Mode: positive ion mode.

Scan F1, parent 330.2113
(89.061 71) [C4H9O2+] (101.060 142) [C5H9O2+] (107.069 41) [C4H11O3+] (133.087 73) [C6H13O3+] (145.088 105) (184.104 52) (243.134 44) (261.128 46) (288.941 57) (305.065 42) (312.926 52) (313.185 1000) [C13H29O8+ (loss of NH3)] (313.256 86) (314.191 225)
What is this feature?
Best ion formula, uncertain: C13H32NO8+. This ion alone may not settle the call. It comes off at 110 s.

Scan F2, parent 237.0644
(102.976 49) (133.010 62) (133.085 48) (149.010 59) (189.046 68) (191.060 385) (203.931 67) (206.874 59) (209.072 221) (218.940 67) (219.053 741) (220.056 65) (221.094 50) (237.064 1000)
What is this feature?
Likely metal adduct ion. It comes off at 112 s.

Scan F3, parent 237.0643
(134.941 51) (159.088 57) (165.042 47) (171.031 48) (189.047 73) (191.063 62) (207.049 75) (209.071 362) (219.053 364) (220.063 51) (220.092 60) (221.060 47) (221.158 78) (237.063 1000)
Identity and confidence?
Likely metal adduct ion. It comes off at 114 s.

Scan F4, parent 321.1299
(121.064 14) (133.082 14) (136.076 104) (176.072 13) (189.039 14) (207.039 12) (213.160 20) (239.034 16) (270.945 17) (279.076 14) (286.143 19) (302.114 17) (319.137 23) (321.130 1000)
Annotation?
Candidate ion formulas, none certain: C12H21N2O8+ (62% of fragment height). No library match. It comes off at 124 s.

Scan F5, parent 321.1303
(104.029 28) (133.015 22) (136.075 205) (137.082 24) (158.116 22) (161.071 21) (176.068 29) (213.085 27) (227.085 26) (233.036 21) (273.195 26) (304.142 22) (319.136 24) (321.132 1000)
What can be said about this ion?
Candidate ion formulas, none certain: C12H21N2O8+ (63% of fragment height). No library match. It comes off at 125 s.

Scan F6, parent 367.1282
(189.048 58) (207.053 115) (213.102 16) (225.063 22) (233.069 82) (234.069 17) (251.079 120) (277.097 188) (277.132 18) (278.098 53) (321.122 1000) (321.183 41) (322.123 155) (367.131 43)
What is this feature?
Losses from the precursor: CH2O2 to 321.122. Candidate ion formulas, none certain: C12H23N4O7S+ (86% of fragment height). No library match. It comes off at 125 s.

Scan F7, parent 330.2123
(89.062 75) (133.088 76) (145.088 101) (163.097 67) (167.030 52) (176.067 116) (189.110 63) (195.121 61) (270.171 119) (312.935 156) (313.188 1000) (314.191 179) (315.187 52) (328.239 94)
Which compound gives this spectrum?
Losses from the precursor: NH3 to 313.188. No formula scored well. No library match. It comes off at 126 s.

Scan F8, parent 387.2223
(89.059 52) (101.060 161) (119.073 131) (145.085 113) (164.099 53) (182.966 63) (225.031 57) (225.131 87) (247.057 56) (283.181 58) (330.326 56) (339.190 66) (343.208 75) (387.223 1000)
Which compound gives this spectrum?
By mass alone: 89.059 C4H9O2+. No formula scored well. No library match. It comes off at 128 s.

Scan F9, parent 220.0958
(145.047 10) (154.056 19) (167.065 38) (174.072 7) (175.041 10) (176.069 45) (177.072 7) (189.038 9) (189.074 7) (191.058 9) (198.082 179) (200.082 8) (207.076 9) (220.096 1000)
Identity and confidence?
Best ion formula, uncertain: C12H14NO3+. This scan alone may not settle the call. It comes off at 141 s.

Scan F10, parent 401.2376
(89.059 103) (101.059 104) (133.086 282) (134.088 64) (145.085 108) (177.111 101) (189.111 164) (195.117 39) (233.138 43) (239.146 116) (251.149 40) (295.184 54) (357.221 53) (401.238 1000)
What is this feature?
By mass alone: 89.059 C4H9O2+. No formula scored well. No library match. It comes off at 143 s.

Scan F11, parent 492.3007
(89.059 30) (101.058 45) (133.086 142) [C6H13O3+] (145.088 68) (163.097 27) (207.125 69) [C9H19O5+] (257.112 36) (369.209 31) (423.219 46) (445.213 38) (475.275 1000) [C20H43O12+ (loss of NH3)] (476.277 172) (477.281 71) (492.303 107) [C20H46NO12+ precursor]
Annotation?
Best ion formula, uncertain: C20H46NO12+. It comes off at 145 s.
Structure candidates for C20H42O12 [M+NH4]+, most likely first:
  OCC(O)COCCOCCOCCOCCOCCOCCOCCOCC(O)CO (in silico): 0.05
  OCCOCCOCCOCC(O)COCCOCC(O)COCCOCCOCCO (in silico): 0.03
  OCCOCC(COCCOCCOCCOCC(COCCO)OCCO)OCCO (in silico): 0.03
  other: 0.89

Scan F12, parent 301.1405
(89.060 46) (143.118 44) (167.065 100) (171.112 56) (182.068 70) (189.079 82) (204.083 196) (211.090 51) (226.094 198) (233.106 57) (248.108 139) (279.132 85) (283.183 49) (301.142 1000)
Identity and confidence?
By mass alone: 89.060 C4H9O2+. No formula scored well. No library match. It comes off at 157 s.

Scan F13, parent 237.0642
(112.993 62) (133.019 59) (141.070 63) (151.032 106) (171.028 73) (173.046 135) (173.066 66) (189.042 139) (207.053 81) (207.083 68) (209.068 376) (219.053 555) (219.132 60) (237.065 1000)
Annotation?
The ion is C14H9N2O2+. This scan alone may not settle the call. It comes off at 172 s.

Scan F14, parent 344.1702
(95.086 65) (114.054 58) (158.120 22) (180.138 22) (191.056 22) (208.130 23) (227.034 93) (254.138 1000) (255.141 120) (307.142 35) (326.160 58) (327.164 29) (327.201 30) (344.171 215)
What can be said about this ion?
Candidate ion formulas, none certain: C16H26NO7+ (75% of fragment height). Under C16H26NO7+: main product ions: 326.160 C16H24NO6+, 254.138 C13H20NO4+, 114.054 C5H8NO2+, 95.086 C7H11+. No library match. It comes off at 174 s.

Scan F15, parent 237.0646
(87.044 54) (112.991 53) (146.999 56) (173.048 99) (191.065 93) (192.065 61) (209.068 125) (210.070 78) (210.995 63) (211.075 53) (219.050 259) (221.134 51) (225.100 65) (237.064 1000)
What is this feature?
Best ion formula, uncertain: C14H9N2O2+. This scan alone may not settle the call. It comes off at 192 s.

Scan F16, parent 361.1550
(238.070 18) (257.071 34) [C14H10FN2O2+] (262.128 18) (271.089 41) [C15H12FN2O2+ (loss of C4H10O2)] (283.089 41) [C16H12FN2O2+ (loss of C3H10O2)] (301.097 31) [C16H14FN2O3+ (loss of C3H8O)] (306.899 21) (309.715 20) (325.135 77) [C19H18FN2O2+ (loss of 2 H2O)] (343.144 251) [C19H20FN2O3+ (loss of H2O)] (343.197 21) (344.146 49) (359.142 24) (361.155 1000) [C19H22FN2O4+ precursor]
Best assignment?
[M+H]+ of C19H21FN2O4, probably nadifloxacin, CC1CCc2c(N3CCC(O)CC3)c(F)cc3c(=O)c(C(=O)O)cn1c23. Class: Quinolines and derivatives. It comes off at 242 s.
Structure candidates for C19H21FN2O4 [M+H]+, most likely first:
  nadifloxacin, CC1CCc2c(N3CCC(O)CC3)c(F)cc3c(=O)c(C(=O)O)cn1c23: 0.78
  CC1CCc2c(N3CCC(O)CC3)ccc3c(=O)c(C(=O)O)c(F)n1c23: 0.08
  other: 0.14

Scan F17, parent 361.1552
(137.093 60) [C4H13N2O3+] (200.076 51) (232.938 74) (241.103 39) [C16H14FO+] (259.098 25) [C15H15O4+] (282.839 34) (284.097 35) (300.727 58) (324.241 53) (325.129 25) (326.141 45) [C19H20NO4+ (loss of H2FN)] (343.146 220) [C19H20FN2O3+ (loss of H2O)] (344.152 58) (361.154 1000) [C19H22FN2O4+ precursor]
Annotation?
[M+H]+ of C19H21FN2O4, probably nadifloxacin, CC1CCc2c(N3CCC(O)CC3)c(F)cc3c(=O)c(C(=O)O)cn1c23. It comes off at 253 s.
Structure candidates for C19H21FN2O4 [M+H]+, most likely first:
  nadifloxacin, CC1CCc2c(N3CCC(O)CC3)c(F)cc3c(=O)c(C(=O)O)cn1c23: 0.71
  other: 0.29

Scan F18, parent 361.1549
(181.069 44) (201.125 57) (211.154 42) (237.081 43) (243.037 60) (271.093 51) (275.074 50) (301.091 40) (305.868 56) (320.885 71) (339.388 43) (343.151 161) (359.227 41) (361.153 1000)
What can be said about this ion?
Best ion formula, uncertain: C19H22FN2O4+. It comes off at 255 s.

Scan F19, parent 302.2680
(175.013 40) (183.176 46) [C12H23O+] (201.200 54) (236.235 117) [C16H30N+ (loss of CH6O3)] (237.238 65) (246.226 55) (264.232 125) (265.267 41) (266.248 1000) [C17H32NO+ (loss of 2 H2O)] (267.251 165) (284.260 236) [C17H34NO2+ (loss of H2O)] (285.262 47) (293.177 40) (302.268 242) [C17H36NO3+ precursor]
What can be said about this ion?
Tentatively the lipid SPB 17:1;O3 (C17H35NO3, [M+H]+). It comes off at 274 s.

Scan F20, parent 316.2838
(97.102 205) [C7H13+] (98.984 118) (108.083 106) (149.058 148) (250.250 259) (250.291 110) (251.263 113) (260.238 143) (261.146 97) (278.251 238) (280.267 1000) [C18H34NO+ (loss of 2 H2O)] (298.272 170) [C18H36NO2+ (loss of H2O)] (299.268 116) (316.288 617) [C18H38NO3+ precursor]
Which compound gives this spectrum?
Best ion formula, uncertain: C18H38NO3+. It comes off at 285 s.
Structure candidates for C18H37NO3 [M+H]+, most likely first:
  Prosopine, CC(O)CCCCCCCCCCC1CCC(O)C(CO)N1: 0.10
  CCCCCCCCCCCCCC(O)CC(=O)NCCO (in silico): 0.04
  other: 0.86

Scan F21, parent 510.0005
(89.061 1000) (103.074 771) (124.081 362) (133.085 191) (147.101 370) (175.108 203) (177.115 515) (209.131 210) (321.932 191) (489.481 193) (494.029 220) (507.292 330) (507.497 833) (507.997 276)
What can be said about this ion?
By mass alone: 89.061 C4H9O2+. No formula scored well. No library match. It comes off at 287 s.

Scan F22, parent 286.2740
(93.073 119) (119.088 102) (125.132 51) [C9H17+] (151.150 125) [C11H19+] (207.882 159) (225.016 57) (228.888 91) (238.244 99) (266.882 51) (267.947 77) (268.262 1000) [C17H34NO+ (loss of H2O)] (269.266 186) (279.025 99) (286.271 173) [C17H36NO2+ precursor]
Which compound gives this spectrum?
Best ion formula, uncertain: C17H36NO2+. It comes off at 312 s.
Structure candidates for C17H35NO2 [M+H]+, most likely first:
  3-dehydro-15-methylhexadecasphinganine, CC(C)CCCCCCCCCCCC(=O)C(N)CO: 0.11
  other: 0.89

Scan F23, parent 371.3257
(121.096 57) [C4H13N2O2+] (268.263 1000) [C17H34NO+] (269.265 358) (288.879 70) (290.885 64) (307.209 52) (329.171 55) (339.407 74) (344.873 52) (359.897 49) (365.149 49) (367.876 59) (369.297 117) (371.327 320) [C21H43N2O3+ precursor]
Annotation?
Best ion formula, uncertain: C21H43N2O3+. This scan alone may not settle the call. It comes off at 317 s.

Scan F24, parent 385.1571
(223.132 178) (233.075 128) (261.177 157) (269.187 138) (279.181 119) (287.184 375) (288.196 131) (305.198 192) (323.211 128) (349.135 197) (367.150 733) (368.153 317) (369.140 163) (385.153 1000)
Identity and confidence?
Losses from the precursor: 2 H2O to 349.135, SO3 to 305.198. No formula scored well. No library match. It comes off at 352 s.

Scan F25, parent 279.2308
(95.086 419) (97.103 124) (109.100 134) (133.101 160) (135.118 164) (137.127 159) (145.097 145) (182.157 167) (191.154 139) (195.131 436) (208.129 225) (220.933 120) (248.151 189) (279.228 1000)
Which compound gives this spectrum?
By mass alone: 135.118 C10H15+, 97.103 C7H13+. No formula scored well. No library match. It comes off at 358 s.

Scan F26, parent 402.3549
(149.132 61) [C11H17+] (157.088 63) [C8H13O3+] (219.210 46) [C16H27+] (254.244 51) (271.165 68) (283.263 911) [C18H35O2+] (284.266 351) (286.075 48) (290.891 56) (385.183 55) (386.897 52) (400.176 65) (400.334 95) (402.358 1000) [C23H48NO4+ precursor]
Annotation?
Tentatively 2-hexadecanoyloxyethyl-bis(2-hydroxyethyl)-methylazanium, CCCCCCCCCCCCCCCC(=O)OCC[N+](C)(CCO)CCO or a related isomer (C23H48NO4, [M]+). This scan alone may not settle the call. It comes off at 364 s.
Structure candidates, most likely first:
  2-hexadecanoyloxyethyl-bis(2-hydroxyethyl)-methylazanium, CCCCCCCCCCCCCCCC(=O)OCC[N+](C)(CCO)CCO as [M]+: 0.64
  2-[2-[2-(methylamino)ethoxy]ethoxy]ethyl hexadecanoate, CCCCCCCCCCCCCCCC(=O)OCCOCCOCCNC as [M+H]+: 0.03
  other: 0.33

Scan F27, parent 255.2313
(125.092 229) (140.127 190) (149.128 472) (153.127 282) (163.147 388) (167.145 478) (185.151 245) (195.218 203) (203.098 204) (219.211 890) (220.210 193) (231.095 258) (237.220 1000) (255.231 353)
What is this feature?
Likely formula C16H30O2 ([M+H]+, ion C16H31O2+). Much of the strong signal is not assigned to this ion. It comes off at 364 s.

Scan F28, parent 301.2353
(93.070 166) [C7H9+] (95.085 121) [C7H11+] (121.103 245) [C9H13+] (139.150 139) (191.178 457) [C14H23+] (192.178 168) (207.935 144) (209.190 1000) [C14H25O+ (loss of C3H8O3)] (210.198 124) (263.231 122) (283.184 134) (283.226 385) [C17H31O3+ (loss of H2O)] (283.263 147) (301.236 516) [C17H33O4+ precursor]
What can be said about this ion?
Likely formula C17H32O4 ([M+H]+, ion C17H33O4+). It comes off at 365 s.

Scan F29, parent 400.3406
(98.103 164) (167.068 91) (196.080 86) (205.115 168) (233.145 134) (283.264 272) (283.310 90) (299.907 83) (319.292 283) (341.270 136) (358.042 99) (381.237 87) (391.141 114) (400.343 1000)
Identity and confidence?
Best ion formula, uncertain: C23H46NO4+. This scan alone may not settle the call. It comes off at 369 s.

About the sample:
Organism: Homo sapiens
Acquired on: maXis
Preparation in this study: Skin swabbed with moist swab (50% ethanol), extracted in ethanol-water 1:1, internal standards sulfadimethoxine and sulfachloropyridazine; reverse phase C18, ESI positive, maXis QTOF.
Extract: ethanol-water 1:1
Clinical group: healthy
Method: C18 reverse phase, ESI positive, maXis
Material: facial skin swab
Title: Shiseido skin samples
MassIVE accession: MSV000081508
